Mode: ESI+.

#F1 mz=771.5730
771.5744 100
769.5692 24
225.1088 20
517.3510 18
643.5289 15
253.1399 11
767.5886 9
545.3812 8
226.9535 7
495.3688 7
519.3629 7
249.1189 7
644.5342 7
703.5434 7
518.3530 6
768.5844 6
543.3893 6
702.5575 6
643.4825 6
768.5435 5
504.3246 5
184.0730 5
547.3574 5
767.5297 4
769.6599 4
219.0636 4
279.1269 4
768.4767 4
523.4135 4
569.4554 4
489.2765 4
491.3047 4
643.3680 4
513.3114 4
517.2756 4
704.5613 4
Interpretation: Tentative composition C43H81NO8P+. What was isolated is the M+1 isotope of that ion. Elutes at 620 s.

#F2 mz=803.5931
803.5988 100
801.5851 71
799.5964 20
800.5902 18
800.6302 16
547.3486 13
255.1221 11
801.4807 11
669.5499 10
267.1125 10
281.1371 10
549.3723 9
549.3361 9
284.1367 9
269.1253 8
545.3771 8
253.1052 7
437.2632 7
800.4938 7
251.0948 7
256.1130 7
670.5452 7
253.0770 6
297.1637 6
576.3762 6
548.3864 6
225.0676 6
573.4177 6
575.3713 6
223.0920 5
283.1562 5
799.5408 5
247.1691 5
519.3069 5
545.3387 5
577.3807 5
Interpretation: Tentative composition C44H85NO9P+. What was isolated is the M+1 isotope of that ion. Elutes at 624 s.

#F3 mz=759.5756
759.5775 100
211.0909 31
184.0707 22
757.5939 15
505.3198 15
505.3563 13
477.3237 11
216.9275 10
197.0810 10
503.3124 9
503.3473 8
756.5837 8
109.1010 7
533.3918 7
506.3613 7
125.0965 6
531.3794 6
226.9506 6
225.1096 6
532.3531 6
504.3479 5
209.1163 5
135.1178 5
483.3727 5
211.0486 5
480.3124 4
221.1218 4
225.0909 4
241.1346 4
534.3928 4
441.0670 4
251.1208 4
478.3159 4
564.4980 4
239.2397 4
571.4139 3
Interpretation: Tentative composition C42H81NO8P+. What was isolated is the M+1 isotope of that ion. Elutes at 641 s.

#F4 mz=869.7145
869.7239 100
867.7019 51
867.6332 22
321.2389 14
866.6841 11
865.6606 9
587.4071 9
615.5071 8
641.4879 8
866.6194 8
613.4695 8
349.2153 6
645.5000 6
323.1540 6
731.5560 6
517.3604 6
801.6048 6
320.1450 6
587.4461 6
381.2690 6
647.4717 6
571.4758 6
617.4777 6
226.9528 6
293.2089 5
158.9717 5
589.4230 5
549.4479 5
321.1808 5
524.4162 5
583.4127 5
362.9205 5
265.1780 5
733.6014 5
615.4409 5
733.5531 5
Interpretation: Tentative composition C50H97N2O9+. This ion alone may not settle the call. Elutes at 654 s.

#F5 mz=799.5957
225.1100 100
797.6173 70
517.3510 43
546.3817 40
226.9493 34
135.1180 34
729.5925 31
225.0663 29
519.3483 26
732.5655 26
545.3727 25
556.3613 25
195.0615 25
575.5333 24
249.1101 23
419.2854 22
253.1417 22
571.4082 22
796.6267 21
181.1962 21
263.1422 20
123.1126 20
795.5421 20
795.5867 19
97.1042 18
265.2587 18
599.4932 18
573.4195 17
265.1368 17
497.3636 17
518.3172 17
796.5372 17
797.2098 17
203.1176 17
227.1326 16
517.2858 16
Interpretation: Tentative composition C44H84N2O8P+. This ion alone may not settle the call. Elutes at 656 s.
Annotated peaks: m/z 573.4195 C27H62N2O8P+; m/z 545.3727 C28H54N2O6P+; m/z 519.3483 C27H52O7P+; m/z 253.1417 C14H21O4+; m/z 181.1962 C13H25+; m/z 135.1180 C10H15+

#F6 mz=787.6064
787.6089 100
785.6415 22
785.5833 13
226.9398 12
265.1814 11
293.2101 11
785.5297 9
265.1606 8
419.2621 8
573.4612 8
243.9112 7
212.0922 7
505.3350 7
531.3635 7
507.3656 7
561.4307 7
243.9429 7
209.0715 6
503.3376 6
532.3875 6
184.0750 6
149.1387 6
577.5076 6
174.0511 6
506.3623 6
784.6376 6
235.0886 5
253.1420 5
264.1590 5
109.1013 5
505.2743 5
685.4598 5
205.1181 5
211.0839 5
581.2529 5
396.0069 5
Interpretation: Tentative composition C44H85NO8P+. What was isolated is the M+1 isotope of that ion. Elutes at 681 s.

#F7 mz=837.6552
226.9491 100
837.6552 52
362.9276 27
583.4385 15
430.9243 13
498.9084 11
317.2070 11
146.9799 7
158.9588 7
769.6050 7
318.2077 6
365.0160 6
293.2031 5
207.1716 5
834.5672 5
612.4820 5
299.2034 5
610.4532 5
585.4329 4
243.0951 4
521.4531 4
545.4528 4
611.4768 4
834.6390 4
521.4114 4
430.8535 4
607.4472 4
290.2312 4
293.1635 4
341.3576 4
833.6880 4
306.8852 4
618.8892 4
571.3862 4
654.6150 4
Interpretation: Tentative composition C47H93N2NaO6P+. What was isolated is the M+2 isotope of that ion. Elutes at 714 s.

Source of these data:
Source given for the study: animalia
Mass spectrometer: maXis
Preparation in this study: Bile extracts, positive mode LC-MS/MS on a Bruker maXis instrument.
Material: bile
Method: positive mode LC-MS/MS, maXis
Project: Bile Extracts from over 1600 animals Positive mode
